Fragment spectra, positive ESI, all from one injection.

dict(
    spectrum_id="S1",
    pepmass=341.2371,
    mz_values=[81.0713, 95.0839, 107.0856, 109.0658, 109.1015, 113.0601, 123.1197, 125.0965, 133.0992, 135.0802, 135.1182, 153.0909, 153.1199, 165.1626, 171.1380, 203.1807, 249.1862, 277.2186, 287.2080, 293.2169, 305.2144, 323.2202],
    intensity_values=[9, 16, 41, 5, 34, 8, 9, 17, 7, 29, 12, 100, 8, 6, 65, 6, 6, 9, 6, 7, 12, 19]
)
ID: Mass differences fit 2 H2O to 305.2144. Ion formula C19H33O5+; adduct and structure open. This scan alone may not settle the call. Confidence 0.96. RT 489 s.

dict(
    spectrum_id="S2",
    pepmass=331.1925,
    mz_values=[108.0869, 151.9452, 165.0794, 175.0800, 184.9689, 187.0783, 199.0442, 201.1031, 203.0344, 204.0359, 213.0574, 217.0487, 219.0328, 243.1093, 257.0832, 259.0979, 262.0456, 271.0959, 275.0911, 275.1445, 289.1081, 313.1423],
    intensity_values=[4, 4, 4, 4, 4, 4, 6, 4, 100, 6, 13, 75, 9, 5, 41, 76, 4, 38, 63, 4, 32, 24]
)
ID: Likely formula C20H26O4 ([M+H]+, ion C20H27O4+). Confidence 0.77. RT 491 s.

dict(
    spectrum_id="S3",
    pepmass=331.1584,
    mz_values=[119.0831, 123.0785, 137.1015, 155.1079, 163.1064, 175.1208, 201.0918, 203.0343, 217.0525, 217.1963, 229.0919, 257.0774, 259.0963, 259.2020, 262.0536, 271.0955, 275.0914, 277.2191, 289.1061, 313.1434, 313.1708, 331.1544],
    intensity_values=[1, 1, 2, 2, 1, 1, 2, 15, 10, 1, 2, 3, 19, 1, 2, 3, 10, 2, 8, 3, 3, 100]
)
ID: Likely formula C19H22O5 ([M+H]+, ion C19H23O5+). Confidence 0.74. RT 493 s.
Possible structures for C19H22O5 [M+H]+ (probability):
  0.15 COc1cc(CCCOC(=O)CCc2ccc(O)cc2)ccc1O
  0.85 not listed

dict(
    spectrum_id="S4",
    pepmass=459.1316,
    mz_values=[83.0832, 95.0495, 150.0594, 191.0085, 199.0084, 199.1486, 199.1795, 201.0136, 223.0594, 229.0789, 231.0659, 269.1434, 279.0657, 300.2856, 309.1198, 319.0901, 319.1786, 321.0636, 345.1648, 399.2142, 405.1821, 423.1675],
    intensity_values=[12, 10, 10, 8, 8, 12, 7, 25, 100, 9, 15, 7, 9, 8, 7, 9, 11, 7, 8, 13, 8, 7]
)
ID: Ion formula probably C21H24NaO10+. This ion alone may not settle the call. Confidence 0.53. RT 502 s.

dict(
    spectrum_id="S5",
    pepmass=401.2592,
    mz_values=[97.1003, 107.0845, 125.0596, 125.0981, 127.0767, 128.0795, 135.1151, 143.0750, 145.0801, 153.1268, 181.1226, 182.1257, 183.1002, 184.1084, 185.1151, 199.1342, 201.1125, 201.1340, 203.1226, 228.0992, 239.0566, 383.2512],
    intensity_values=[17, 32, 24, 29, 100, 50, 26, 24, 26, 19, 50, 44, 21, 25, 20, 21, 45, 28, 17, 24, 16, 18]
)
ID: Ion formula C21H37O7+; adduct and structure open. This scan alone may not settle the call. RT 504 s.

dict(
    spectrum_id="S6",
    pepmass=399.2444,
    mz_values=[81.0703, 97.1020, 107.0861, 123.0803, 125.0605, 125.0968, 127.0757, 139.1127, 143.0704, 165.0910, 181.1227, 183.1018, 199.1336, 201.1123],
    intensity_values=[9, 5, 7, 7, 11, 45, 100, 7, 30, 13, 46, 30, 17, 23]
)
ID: Fragments with one fitting formula: 107.0861 C8H11+, 81.0703 C6H9+. RT 504 s.

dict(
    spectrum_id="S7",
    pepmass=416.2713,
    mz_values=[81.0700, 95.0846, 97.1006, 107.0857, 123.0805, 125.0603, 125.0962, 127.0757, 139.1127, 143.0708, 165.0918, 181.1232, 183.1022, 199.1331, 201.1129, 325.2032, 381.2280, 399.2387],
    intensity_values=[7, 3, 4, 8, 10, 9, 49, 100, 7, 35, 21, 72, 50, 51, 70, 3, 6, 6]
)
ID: Fragments with one fitting formula: 107.0857 C8H11+, 81.0700 C6H9+. RT 505 s.

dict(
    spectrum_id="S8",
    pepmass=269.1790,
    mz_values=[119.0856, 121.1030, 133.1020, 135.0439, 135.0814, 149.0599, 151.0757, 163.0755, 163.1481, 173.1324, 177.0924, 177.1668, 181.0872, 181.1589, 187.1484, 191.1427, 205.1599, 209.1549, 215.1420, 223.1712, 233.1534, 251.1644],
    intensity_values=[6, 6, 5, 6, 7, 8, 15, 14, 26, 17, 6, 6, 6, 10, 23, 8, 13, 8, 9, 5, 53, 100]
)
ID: Likely formula C15H24O4 ([M+H]+, ion C15H25O4+). Confidence 0.77. RT 505 s.

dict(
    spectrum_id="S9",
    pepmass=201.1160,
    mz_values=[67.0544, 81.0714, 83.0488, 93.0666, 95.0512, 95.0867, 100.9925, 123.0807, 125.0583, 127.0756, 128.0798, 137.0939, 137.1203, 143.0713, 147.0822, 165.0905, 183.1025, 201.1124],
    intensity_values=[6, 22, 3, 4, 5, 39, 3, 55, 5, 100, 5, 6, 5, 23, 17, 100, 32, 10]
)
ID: Fragments with one fitting formula: 95.0867 C7H11+, 81.0714 C6H9+, 67.0544 C5H7+. RT 507 s.

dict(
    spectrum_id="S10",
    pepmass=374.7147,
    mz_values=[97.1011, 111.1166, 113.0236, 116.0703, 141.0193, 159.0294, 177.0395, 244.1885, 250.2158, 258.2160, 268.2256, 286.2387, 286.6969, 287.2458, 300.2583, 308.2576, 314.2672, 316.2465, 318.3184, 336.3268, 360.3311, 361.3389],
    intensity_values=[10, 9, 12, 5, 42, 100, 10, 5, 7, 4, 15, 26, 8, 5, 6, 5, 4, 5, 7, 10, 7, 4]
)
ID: Fragments with one fitting formula: 113.0236 C5H5O3+, 111.1166 C8H15+, 97.1011 C7H13+. RT 512 s.

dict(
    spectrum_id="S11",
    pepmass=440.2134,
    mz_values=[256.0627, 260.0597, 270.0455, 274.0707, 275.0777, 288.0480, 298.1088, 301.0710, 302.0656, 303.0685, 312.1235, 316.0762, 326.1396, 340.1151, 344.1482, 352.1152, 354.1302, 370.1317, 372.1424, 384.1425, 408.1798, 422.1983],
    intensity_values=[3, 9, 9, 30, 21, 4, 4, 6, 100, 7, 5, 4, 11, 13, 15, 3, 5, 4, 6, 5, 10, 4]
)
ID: Ion formula probably C25H30NO6+. Confidence 0.86. RT 516 s.

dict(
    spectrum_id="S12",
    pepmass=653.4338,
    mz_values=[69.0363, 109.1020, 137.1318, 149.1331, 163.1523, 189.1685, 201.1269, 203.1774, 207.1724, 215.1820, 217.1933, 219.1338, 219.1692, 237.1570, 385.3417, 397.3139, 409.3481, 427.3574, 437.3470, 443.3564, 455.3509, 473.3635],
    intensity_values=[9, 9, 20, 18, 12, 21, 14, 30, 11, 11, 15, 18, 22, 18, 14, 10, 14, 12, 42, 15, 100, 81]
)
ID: Fragments with one fitting formula: 149.1331 C11H17+, 109.1020 C8H13+. RT 518 s.

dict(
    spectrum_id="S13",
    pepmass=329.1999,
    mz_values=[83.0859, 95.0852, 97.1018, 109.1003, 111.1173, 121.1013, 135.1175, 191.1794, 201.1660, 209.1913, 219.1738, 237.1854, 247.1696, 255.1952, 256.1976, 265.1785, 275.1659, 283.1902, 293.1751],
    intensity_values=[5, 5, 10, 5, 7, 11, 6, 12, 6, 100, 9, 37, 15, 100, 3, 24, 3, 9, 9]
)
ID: Ion formula probably C17H29O6+. This ion alone may not settle the call. Confidence 0.69. RT 521 s.

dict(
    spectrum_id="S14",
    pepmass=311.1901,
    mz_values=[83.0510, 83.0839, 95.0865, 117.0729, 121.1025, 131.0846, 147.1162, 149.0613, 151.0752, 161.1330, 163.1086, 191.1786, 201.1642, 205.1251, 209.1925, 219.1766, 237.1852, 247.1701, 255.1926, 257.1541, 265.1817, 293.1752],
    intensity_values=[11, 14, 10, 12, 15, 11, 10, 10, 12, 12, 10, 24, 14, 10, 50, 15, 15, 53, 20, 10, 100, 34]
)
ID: Mass differences fit CH2O2 to 265.1817. Fragments with one fitting formula: 161.1330 C12H17+, 121.1025 C9H13+, 95.0865 C7H11+. RT 522 s.

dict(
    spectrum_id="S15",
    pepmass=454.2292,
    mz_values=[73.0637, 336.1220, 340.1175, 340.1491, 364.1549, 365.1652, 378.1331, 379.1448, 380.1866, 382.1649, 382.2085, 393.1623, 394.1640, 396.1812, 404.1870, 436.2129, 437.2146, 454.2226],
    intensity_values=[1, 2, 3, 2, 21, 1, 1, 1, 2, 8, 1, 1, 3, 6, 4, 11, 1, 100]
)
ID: Likely formula C26H31NO6 ([M+H]+, ion C26H32NO6+). Confidence 0.76. RT 526 s.

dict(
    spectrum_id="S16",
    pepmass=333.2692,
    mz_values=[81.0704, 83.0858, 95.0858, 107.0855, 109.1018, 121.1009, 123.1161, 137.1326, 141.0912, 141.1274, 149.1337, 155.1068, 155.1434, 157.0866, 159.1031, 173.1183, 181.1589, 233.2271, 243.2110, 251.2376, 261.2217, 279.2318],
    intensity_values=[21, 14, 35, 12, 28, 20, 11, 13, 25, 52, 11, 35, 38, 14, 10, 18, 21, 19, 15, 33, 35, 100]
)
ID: Fragments with one fitting formula: 109.1018 C8H13+, 107.0855 C8H11+, 95.0858 C7H11+, 83.0858 C6H11+, 81.0704 C6H9+. RT 527 s.

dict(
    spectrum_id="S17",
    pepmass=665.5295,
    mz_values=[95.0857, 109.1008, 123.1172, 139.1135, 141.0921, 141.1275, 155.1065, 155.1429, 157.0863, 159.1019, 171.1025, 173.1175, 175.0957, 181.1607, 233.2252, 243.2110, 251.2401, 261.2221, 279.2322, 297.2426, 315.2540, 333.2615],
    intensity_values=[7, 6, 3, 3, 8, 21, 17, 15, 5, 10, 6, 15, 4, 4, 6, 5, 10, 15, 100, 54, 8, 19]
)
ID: Fragments with one fitting formula: 141.0921 C8H13O2+, 95.0857 C7H11+. RT 528 s.

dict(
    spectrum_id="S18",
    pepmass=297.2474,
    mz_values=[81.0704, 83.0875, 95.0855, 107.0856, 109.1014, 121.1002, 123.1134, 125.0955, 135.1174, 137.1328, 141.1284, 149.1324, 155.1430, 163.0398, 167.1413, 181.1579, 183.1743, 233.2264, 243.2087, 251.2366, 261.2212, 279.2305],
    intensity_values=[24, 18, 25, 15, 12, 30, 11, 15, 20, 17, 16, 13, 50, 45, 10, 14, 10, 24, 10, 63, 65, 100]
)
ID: Fragments with one fitting formula: 95.0855 C7H11+, 81.0704 C6H9+. RT 529 s.

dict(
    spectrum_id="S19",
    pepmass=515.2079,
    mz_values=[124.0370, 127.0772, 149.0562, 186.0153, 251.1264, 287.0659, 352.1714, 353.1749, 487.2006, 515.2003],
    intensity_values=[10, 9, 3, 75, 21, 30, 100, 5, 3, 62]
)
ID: [M+Na]+ of C24H32N2O9; best candidate, uncertain: CCC(=NC(=O)c1cccc(NC=O)c1O)C(=O)OC(C)C(OC(=O)C(C)CC)C(CC)C(=O)O. Class: Benzene and substituted derivatives. Confidence 0.62. RT 530 s.
Possible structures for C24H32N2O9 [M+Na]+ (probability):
  0.62 CCC(=NC(=O)c1cccc(NC=O)c1O)C(=O)OC(C)C(OC(=O)C(C)CC)C(CC)C(=O)O
  0.06 Antimycin A5b, CCC1C(=O)OC(C)C(NC(=O)c2cccc(NC=O)c2O)C(=O)OC(C)C1OC(=O)CC(C)C
  0.05 CCC(C)C(=O)OC1C(C)OC(=O)C(NC(=O)c2cccc(NC=O)c2O)C(C)OC(=O)C1CC
  0.27 not listed

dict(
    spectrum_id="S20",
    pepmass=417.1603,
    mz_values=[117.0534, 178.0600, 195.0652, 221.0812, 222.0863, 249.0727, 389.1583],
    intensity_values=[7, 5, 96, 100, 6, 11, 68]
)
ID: Ion formula probably C22H25O8+. Confidence 0.80. RT 540 s.

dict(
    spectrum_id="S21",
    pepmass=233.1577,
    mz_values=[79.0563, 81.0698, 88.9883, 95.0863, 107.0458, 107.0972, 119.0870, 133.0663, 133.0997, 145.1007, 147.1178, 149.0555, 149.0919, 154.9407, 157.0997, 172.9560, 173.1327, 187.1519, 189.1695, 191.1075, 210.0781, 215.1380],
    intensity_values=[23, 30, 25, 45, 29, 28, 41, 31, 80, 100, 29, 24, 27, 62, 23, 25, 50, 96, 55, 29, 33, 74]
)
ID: Mass differences fit CH2O2 to 187.1519. RT 545 s.

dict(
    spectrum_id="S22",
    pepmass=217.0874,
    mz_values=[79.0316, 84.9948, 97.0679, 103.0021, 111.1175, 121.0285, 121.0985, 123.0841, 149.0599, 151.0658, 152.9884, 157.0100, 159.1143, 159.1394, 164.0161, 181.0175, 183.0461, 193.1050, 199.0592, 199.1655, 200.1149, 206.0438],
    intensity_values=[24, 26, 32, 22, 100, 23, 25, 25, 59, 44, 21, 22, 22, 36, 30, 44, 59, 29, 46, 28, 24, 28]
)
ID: No annotation. RT 550 s.

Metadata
Acquired on: Maxis II HD Bruker q-TOF
Study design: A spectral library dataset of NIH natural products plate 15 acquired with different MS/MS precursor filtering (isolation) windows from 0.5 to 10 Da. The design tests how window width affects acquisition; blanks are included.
Preparation in this study: Natural product library plate 15 injected at 5 or 10 uL; Bruker Maxis II HD q-TOF, data-dependent MS/MS with varied filtering windows.
Sample metadata: method: filtering window 1 Da; material: NIH natural products library plate 15
Project: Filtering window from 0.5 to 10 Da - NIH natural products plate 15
